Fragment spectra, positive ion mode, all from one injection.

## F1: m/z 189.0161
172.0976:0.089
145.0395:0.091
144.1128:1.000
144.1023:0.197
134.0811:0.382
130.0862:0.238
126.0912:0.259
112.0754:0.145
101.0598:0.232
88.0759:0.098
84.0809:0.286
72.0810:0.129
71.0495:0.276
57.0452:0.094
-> Unknown. It comes off at 0.3 min.

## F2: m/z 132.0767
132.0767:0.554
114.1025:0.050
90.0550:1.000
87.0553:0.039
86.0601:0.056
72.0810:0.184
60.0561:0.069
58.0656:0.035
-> Likely Creatine, CN(CC(=O)O)C(=N)N (C4H9N3O2, [M+H]+). Class: Carboxylic acids and derivatives. It comes off at 0.3 min.
Peak formulas, by exact mass: m/z 90.0550 C3H8NO2+ (CH2N2 lost) | m/z 132.0767 C4H10N3O2+ (precursor)
Chance of each structure for C4H9N3O2 [M+H]+: Creatine, CN(CC(=O)O)C(=N)N: 81% | not listed: 19%

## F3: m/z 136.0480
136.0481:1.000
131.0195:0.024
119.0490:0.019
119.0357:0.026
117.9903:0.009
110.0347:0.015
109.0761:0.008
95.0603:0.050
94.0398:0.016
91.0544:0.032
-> Best ion formula, uncertain: C4H7N3NaO+. Another ion of the same compound would help confirm this. It comes off at 0.3 min.

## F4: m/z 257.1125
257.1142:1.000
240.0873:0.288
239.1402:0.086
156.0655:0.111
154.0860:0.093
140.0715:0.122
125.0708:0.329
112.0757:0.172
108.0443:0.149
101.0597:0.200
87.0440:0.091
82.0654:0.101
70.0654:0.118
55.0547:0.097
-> Best ion formula, uncertain: C11H17N2O5+. This scan alone may not settle the call. It comes off at 0.4 min.
Peak formulas, by exact mass: m/z 55.0547 C4H7+ | m/z 70.0654 C4H8N+ | m/z 82.0654 C5H8N+ | m/z 87.0440 C4H7O2+ | m/z 101.0597 C5H9O2+ | m/z 108.0443 C6H6NO+ | m/z 112.0757 C6H10NO+ | m/z 125.0708 C6H9N2O+ | m/z 140.0715 C7H10NO2+ | m/z 154.0860 C8H12NO2+ | m/z 156.0655 C7H10NO3+ | m/z 240.0873 C11H14NO5+ (NH3 lost) | m/z 257.1142 C11H17N2O5+ (precursor)

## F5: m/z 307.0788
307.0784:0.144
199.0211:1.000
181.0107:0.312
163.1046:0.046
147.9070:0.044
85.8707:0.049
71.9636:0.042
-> [M+Na]+ of C13H16O7; a weak lead is P-cresol glucuronide, Cc1ccc(OC2OC(C(=O)O)C(O)C(O)C2O)cc1 or something close to it. Class: Organooxygen compounds. It comes off at 2.4 min.
Peak formulas, by exact mass: m/z 181.0107 C6H6NaO5+ | m/z 199.0211 C6H8NaO6+ | m/z 307.0784 C13H16NaO7+ (precursor)
Chance of each structure for C13H16O7 [M+Na]+: P-cresol glucuronide, Cc1ccc(OC2OC(C(=O)O)C(O)C(O)C2O)cc1: 48% | 3,4,5-trihydroxy-6-(3-methylphenoxy)oxane-2-carboxylic acid, Cc1cccc(OC2OC(C(=O)O)C(O)C(O)C2O)c1 (in silico): 3% | not listed: 49%

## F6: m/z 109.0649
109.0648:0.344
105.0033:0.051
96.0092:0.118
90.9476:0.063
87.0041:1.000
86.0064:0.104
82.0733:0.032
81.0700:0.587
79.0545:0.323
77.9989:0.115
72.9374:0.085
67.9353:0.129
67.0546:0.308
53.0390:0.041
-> The ion is C7H9O+. This scan alone may not settle the call. It comes off at 2.3 min.

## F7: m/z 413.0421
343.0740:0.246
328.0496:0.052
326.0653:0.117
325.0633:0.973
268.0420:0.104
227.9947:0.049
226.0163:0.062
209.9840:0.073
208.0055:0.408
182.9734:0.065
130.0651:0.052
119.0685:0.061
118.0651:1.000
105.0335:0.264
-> Reads as iron adduct ion (FeC18H17N2O6+). It comes off at 1.4 min.

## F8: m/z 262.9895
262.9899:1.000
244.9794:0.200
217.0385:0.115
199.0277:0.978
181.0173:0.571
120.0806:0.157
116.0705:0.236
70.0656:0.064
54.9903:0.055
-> Neutral losses: H2O to 244.9794. It comes off at 2.0 min.

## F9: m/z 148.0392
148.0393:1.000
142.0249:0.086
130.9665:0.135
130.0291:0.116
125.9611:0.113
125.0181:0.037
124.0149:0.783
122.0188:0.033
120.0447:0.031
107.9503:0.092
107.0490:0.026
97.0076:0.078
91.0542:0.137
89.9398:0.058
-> The ion is C8H6NO2+. Some main peaks are unassigned, so the spectrum may be mixed. It comes off at 1.9 min.

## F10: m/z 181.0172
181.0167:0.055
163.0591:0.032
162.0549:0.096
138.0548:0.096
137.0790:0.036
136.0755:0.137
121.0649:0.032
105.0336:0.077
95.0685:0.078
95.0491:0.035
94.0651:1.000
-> No confident match or formula. It comes off at 2.0 min.

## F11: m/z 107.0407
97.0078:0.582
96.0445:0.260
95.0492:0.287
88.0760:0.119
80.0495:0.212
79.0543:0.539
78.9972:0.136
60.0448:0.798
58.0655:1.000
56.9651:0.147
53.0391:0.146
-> Fragments with one fitting formula: 60.0448 C2H6NO+, 58.0655 C3H8N+. It comes off at 0.4 min.

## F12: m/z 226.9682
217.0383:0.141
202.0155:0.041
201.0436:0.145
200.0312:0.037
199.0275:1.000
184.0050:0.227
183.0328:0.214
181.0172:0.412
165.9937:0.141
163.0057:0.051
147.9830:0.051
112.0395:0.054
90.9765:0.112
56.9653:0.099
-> Reads as metal adduct ion. It comes off at 2.1 min.

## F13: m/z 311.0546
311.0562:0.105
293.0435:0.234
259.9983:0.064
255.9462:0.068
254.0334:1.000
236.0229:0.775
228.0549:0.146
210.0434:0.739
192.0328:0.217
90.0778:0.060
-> Reads as metal adduct ion. It comes off at 1.4 min.

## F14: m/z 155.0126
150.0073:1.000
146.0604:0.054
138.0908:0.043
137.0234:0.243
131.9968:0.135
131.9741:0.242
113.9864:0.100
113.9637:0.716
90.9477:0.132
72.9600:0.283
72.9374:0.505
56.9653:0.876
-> Reads as inorganic or metal-containing ion. It comes off at 1.5 min.

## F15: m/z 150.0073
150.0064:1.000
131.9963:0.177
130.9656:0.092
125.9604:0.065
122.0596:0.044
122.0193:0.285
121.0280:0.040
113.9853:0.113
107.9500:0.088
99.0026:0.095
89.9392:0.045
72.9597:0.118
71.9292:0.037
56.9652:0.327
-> Neutral losses: H2O to 131.9963, 2 H2O to 113.9853. It comes off at 1.5 min.

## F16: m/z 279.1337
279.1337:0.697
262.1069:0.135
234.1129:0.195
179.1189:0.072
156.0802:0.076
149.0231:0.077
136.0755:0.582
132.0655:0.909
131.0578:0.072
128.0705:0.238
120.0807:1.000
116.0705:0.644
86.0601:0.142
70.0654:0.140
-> [M+H]+ of C14H18N2O4; a weak lead is tyrosyl-proline, NC(Cc1ccc(O)cc1)C(=O)N1CCCC1C(=O)O or something close to it. Class: Carboxylic acids and derivatives. It comes off at 0.6 min.
Peak formulas, by exact mass: m/z 70.0654 C4H8N+ | m/z 86.0601 C4H8NO+ | m/z 116.0705 C5H10NO2+ | m/z 120.0807 C8H10N+ | m/z 128.0705 C6H10NO2+ | m/z 132.0655 C5H10NO3+ | m/z 136.0755 C8H10NO+ | m/z 149.0231 C8H5O3+ | m/z 156.0802 C11H10N+ | m/z 234.1129 C13H16NO3+ (CH3NO lost) | m/z 262.1069 C14H16NO4+ (NH3 lost) | m/z 279.1337 C14H19N2O4+ (precursor)
Chance of each structure for C14H18N2O4 [M+H]+: tyrosyl-proline, NC(Cc1ccc(O)cc1)C(=O)N1CCCC1C(=O)O: 32% | NC(Cc1ccccc1)C(=O)N1CC(O)CC1C(=O)O: 12% | not listed: 56%

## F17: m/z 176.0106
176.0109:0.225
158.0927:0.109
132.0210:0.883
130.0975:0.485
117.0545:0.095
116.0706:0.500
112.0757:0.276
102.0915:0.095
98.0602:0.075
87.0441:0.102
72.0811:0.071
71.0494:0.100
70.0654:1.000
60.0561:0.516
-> Best ion formula, uncertain: C7H7KNO2+. Another ion of the same compound would help confirm this. Some main peaks are unassigned, so the spectrum may be mixed. It comes off at 0.3 min.

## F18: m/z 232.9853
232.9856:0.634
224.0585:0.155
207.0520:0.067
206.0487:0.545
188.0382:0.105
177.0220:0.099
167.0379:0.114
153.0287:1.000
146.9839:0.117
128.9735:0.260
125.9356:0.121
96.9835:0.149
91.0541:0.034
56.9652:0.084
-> Neutral losses: SO3 to 153.0287, C3H2O3 to 146.9839. It comes off at 2.0 min.

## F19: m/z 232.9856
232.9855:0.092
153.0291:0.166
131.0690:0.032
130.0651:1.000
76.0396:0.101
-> Neutral losses: SO3 to 153.0291. Fragments with one fitting formula: 153.0291 C6H5N2O3+. It comes off at 2.5 min.

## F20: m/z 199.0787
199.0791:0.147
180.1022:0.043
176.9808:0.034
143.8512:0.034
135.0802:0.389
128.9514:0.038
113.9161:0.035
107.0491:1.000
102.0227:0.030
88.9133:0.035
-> Ion C10H15O2S+, likely [M+H]+ of C10H14O2S; structure open. This scan alone may not settle the call. It comes off at 2.3 min.
Peak formulas, by exact mass: m/z 107.0491 C7H7O+ (C3H8OS lost) | m/z 135.0802 C9H11O+ (CH4OS lost) | m/z 199.0791 C10H15O2S+ (precursor)

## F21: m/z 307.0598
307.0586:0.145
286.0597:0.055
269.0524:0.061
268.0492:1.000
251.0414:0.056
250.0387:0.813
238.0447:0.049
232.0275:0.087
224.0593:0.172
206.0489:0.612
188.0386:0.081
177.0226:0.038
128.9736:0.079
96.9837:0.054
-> Reads as calcium adduct ion (CaC12H15N2O5+). It comes off at 1.9 min.

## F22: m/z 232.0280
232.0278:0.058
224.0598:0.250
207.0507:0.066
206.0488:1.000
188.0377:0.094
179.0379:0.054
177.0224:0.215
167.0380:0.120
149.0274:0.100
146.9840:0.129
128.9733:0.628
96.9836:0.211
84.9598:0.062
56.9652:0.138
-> Reads as calcium adduct ion (CaC10H10NO3+). It comes off at 1.9 min.

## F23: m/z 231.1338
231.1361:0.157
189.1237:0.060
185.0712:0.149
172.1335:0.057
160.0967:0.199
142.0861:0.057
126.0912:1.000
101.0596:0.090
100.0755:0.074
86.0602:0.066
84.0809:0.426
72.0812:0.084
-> Likely N,N'-Diacetyl-lysine, CC(=O)NCCCCC(NC(C)=O)C(=O)O (C10H18N2O4, [M+H]+). Class: Carboxylic acids and derivatives. It comes off at 0.5 min.
Peak formulas, by exact mass: m/z 72.0812 C4H10N+ | m/z 84.0809 C5H10N+ | m/z 86.0602 C4H8NO+ from *CCNC(C)=O | m/z 100.0755 C5H10NO+ from *CCCNC(C)=O | m/z 101.0596 C5H9O2+ | m/z 126.0912 C7H12NO+ | m/z 142.0861 C7H12NO2+ (C3H7NO2 lost) | m/z 160.0967 C7H14NO3+ from *CCCC(NC(C)=O)C(=O)O | m/z 172.1335 C9H18NO2+ (CHNO2 lost) | m/z 189.1237 C8H17N2O3+ (C2H2O lost) | m/z 231.1361 C10H19N2O4+ (precursor)
Chance of each structure for C10H18N2O4 [M+H]+: N,N'-Diacetyl-lysine, CC(=O)NCCCCC(NC(C)=O)C(=O)O: 73% | not listed: 27%

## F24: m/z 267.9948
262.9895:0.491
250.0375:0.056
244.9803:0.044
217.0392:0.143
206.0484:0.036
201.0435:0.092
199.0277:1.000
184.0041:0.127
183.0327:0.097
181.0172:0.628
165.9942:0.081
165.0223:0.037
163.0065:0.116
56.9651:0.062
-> Reads as metal adduct ion. It comes off at 2.1 min.

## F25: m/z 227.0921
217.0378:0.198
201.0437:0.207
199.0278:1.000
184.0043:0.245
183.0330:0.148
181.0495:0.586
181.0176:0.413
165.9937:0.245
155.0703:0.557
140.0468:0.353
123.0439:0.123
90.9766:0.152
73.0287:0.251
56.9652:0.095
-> The ion is C11H15O5+. This scan alone may not settle the call. Some main peaks are unassigned, so the spectrum may be mixed. It comes off at 2.3 min.

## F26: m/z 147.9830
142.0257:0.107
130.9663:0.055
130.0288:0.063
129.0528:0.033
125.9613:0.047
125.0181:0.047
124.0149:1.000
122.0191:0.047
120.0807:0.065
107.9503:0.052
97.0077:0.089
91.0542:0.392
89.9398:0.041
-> Unknown. It comes off at 2.0 min.

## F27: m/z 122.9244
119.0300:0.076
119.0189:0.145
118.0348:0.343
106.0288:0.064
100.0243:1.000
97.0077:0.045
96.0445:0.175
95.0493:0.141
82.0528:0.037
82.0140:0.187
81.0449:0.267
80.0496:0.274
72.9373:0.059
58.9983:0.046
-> Not annotated. It comes off at 0.3 min.

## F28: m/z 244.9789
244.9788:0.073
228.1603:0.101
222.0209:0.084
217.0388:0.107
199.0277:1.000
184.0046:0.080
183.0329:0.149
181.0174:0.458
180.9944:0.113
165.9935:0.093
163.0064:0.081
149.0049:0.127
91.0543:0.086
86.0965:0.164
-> Not annotated. It comes off at 2.0 min.

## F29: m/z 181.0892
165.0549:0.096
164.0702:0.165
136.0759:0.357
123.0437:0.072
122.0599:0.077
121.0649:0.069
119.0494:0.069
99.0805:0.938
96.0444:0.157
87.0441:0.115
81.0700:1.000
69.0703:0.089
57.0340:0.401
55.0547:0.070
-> Unassigned. It comes off at 0.5 min.

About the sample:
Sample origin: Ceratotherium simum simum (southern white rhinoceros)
Acquired on: Q Exactive
This injection: extract: methanol-water (1:1); sex: female; health: healthy; material: feces; setting: zoo; latitude and longitude as deposited: 32.88 N, 117.23 W; method: C18 reverse phase, positive ESI, Q Exactive
Dataset: SD Zoo - Rhino fecal samples 2019
